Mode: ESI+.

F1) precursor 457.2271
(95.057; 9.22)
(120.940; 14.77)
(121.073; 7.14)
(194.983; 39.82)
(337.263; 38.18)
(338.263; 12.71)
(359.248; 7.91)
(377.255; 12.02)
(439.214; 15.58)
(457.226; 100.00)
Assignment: Losses from the precursor: H3PO4 to 359.248. No formula scored well. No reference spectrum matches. tR 5.1 min.

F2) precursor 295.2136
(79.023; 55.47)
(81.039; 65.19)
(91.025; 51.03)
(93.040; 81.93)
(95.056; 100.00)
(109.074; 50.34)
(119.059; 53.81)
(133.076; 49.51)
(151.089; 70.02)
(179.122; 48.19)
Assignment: Low-mass fragments fit 133.076 C8H9N2+. No formula scored well. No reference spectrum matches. tR 5.2 min.

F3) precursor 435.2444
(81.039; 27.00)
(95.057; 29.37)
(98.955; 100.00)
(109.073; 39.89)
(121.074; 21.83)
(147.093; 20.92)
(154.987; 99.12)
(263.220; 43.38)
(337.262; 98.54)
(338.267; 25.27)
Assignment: No formula scored well. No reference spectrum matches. tR 5.2 min.

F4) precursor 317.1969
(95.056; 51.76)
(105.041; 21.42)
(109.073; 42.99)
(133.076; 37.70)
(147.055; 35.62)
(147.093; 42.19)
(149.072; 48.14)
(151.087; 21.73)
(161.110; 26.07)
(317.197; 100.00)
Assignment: Low-mass fragments fit 151.087 C8H11N2O+, 133.076 C8H9N2+. No formula scored well. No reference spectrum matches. tR 5.2 min.

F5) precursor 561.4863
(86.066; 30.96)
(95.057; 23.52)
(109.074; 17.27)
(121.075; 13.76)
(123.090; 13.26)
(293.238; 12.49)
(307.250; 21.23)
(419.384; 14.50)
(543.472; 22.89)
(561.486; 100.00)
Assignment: Low-mass fragments fit 121.075 C7H9N2+. No formula scored well. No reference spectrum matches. tR 5.2 min.

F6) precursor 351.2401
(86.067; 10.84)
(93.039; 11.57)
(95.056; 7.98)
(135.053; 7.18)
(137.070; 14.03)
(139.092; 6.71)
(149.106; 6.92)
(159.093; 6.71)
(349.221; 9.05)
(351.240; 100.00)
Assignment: Ion formula probably C21H32N2NaO+. This ion alone may not settle the call. tR 5.3 min.

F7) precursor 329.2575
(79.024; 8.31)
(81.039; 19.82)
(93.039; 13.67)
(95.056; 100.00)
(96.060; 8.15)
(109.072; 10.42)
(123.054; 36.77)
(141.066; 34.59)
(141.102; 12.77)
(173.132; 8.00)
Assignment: Ion formula probably C21H33N2O+. A better scan would help confirm this. Some main peaks are unassigned, so the spectrum may be mixed. tR 5.3 min.

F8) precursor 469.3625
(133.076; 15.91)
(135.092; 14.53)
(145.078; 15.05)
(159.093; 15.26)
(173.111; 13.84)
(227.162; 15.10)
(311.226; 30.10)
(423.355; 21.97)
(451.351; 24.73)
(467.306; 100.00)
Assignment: Losses from the precursor: H2O to 451.351, CH2O2 to 423.355. Low-mass fragments fit 135.092 C8H11N2+, 133.076 C8H9N2+. No formula scored well. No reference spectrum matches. tR 5.3 min.

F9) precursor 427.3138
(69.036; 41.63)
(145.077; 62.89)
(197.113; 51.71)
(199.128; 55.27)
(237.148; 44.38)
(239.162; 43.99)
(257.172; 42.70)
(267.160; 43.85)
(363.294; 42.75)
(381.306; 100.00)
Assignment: Losses from the precursor: CH2O2 to 381.306. No formula scored well. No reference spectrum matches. tR 5.3 min.

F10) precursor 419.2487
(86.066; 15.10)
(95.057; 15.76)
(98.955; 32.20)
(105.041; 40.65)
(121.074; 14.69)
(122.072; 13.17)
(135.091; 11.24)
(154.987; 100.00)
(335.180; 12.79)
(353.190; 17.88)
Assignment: Low-mass fragments fit 135.091 C8H11N2+. No formula scored well. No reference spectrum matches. tR 5.4 min.

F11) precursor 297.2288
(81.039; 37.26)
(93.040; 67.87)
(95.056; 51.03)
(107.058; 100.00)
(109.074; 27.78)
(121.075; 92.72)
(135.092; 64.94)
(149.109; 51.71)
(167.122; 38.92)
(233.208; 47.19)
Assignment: Low-mass fragments fit 135.092 C8H11N2+. No formula scored well. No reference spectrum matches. tR 5.4 min.

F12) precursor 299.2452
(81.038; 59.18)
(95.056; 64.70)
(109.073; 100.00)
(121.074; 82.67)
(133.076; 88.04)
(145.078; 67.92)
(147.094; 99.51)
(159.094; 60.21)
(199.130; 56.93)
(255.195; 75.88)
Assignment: No formula scored well. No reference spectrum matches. tR 5.6 min.

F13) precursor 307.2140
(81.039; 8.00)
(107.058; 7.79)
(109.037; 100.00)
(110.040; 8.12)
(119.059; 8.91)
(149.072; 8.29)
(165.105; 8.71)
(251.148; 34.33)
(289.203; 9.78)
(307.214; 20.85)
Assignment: No formula scored well. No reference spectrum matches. tR 5.6 min.

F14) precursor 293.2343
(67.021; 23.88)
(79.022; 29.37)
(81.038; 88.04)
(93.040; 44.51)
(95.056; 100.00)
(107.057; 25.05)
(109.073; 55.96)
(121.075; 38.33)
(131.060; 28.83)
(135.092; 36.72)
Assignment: Low-mass fragments fit 121.075 C7H9N2+. No formula scored well. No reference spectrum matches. tR 5.6 min.

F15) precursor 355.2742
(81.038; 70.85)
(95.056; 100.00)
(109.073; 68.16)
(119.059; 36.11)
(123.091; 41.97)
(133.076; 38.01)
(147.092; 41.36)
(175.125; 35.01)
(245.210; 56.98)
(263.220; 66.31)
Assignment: Low-mass fragments fit 147.092 C9H11N2+, 133.076 C8H9N2+. No formula scored well. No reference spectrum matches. tR 5.7 min.

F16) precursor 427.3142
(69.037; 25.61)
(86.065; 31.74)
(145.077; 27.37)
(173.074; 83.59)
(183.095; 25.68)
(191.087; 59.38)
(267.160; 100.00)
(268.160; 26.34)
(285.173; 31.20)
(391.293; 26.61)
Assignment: Losses from the precursor: 2 H2O to 391.293. No formula scored well. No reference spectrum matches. tR 5.8 min.

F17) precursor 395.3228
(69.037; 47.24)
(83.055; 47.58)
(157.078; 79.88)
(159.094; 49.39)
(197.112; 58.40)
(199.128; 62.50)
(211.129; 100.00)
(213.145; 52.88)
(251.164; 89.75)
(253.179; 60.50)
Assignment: No formula scored well. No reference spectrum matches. tR 5.9 min.

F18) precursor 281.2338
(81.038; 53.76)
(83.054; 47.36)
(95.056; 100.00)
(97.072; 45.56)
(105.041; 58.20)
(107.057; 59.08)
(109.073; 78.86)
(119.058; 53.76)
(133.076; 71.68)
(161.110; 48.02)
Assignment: No formula scored well. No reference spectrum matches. tR 6.0 min.

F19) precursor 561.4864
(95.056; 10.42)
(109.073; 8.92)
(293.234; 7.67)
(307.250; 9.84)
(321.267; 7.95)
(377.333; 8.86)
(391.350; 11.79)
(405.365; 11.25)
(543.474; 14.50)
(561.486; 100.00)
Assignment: Losses from the precursor: H2O to 543.474. No formula scored well. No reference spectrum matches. tR 6.0 min.

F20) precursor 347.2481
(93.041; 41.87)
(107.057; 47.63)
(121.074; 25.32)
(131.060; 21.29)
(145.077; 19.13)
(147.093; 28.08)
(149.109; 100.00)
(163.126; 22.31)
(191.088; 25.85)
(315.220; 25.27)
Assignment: Losses from the precursor: CH4O to 315.220. Low-mass fragments fit 131.060 C8H7N2+. No formula scored well. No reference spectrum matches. tR 6.3 min.

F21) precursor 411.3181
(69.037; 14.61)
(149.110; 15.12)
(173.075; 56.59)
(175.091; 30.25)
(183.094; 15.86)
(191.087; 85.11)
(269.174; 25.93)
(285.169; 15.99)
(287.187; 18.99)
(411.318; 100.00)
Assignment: No formula scored well. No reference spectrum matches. tR 6.5 min.

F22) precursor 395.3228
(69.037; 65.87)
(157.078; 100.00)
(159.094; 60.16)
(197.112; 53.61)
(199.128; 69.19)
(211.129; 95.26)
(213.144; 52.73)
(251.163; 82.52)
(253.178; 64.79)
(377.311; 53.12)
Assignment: Losses from the precursor: H2O to 377.311. No formula scored well. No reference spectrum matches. tR 6.6 min.

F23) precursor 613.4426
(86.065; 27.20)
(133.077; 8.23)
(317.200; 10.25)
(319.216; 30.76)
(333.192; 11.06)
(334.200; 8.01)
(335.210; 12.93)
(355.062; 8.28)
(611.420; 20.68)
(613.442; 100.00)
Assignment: Ion formula probably C36H62NaO6+. A better scan would help confirm this. Some main peaks are unassigned, so the spectrum may be mixed. tR 6.6 min.

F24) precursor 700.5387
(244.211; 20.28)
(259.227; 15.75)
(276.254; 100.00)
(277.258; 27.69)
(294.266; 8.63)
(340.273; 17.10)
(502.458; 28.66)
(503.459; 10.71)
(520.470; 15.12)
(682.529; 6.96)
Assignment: Tentatively the lipid HexCer 33:2;O3 (C39H73NO9, [M+H]+). tR 6.7 min.
Peak assignments: 259.227 = C15H31O3+ | 276.254 = C15H34NO3+ | 520.470 = C33H62NO3+

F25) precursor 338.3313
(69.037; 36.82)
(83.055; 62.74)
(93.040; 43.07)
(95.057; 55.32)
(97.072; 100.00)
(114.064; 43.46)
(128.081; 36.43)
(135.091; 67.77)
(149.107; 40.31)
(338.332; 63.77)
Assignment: Low-mass fragments fit 135.091 C8H11N2+. No formula scored well. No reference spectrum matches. tR 6.8 min.

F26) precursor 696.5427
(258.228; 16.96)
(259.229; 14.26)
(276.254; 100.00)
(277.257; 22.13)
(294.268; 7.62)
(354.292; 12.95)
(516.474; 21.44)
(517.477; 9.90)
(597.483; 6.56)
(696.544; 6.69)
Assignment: Ion formula probably C40H74NO8+. This ion alone may not settle the call. tR 6.9 min.
Peak assignments: 259.229 = C18H29N+• | 276.254 = C15H34NO3+ | 354.292 = C25H38O+• | 696.544 = C40H74NO8+ precursor

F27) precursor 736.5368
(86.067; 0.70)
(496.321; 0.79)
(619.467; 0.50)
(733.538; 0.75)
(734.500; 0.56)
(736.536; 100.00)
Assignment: Ion formula probably C40H75NNaO9+. This ion alone may not settle the call. tR 6.9 min.

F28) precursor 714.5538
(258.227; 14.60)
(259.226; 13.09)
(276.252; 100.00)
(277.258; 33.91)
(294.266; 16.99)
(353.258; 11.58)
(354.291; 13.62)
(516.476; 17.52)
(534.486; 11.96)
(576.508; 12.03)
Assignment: Likely the lipid HexCer 34:2;O3 (C40H75NO9, [M+H]+). tR 6.9 min.
Peak assignments: 259.226 = C15H31O3+ | 276.252 = C15H34NO3+ | 353.258 = C20H35NO4+• | 354.291 = C25H38O+• | 516.476 = C34H62NO2+ | 534.486 = C34H64NO3+ | 576.508 = C37H68O4+•

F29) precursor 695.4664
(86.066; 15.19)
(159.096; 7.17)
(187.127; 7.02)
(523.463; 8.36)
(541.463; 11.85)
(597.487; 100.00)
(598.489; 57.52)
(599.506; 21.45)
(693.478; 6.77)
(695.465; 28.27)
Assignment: Ion formula probably C39H68O8P+. tR 7.0 min.
Peak assignments: 541.463 = C36H61O3+ | 597.487 = C39H65O4+ loss of H3PO4 | 599.506 = C39H67O4+ loss of HO4P | 695.465 = C39H68O8P+ precursor

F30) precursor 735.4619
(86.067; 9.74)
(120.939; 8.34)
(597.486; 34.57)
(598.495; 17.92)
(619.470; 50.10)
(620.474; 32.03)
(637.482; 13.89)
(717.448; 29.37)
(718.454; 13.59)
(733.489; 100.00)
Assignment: Ion formula probably C39H69NaO9P+. A better scan would help confirm this. tR 7.0 min.

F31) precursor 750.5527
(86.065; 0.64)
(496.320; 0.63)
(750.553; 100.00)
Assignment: Ion formula probably C41H77NNaO9+. A better scan would help confirm this. tR 7.1 min.

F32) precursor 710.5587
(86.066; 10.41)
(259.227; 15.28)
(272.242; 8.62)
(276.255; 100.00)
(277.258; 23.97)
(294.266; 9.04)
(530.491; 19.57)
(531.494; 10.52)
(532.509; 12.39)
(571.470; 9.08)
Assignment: Likely the lipid HexCer 35:3;O2 (C41H75NO8, [M+H]+). A better scan would help confirm this. tR 7.1 min.
Peak assignments: 259.227 = C15H31O3+ | 276.255 = C15H34NO3+ | 531.494 = C39H63+ | 532.509 = C35H66NO2+

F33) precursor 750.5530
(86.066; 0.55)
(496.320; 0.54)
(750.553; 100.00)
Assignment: Ion formula probably C41H77NNaO9+. A better scan would help confirm this. tR 7.1 min.

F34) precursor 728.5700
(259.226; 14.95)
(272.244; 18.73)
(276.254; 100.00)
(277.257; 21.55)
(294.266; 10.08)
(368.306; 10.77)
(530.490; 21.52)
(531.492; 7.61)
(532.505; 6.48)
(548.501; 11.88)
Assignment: Likely the lipid HexCer 35:2;O3 (C41H77NO9, [M+H]+). A better scan would help confirm this. tR 7.1 min.
Peak assignments: 259.226 = C15H31O3+ | 276.254 = C15H34NO3+ | 368.306 = C26H40O+• | 548.501 = C35H66NO3+

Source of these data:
Species named by the depositors: Several mushrooms species
Instrument: impact HD
Sample metadata: setting: wild collected, mushroom festival, rural; material: mushroom fruiting body tissue; extract: methanol
Title: Mount Pisgah Mushrooms 2019 Samples
Keywords: Mushrooms, Mount Pisgah
Repository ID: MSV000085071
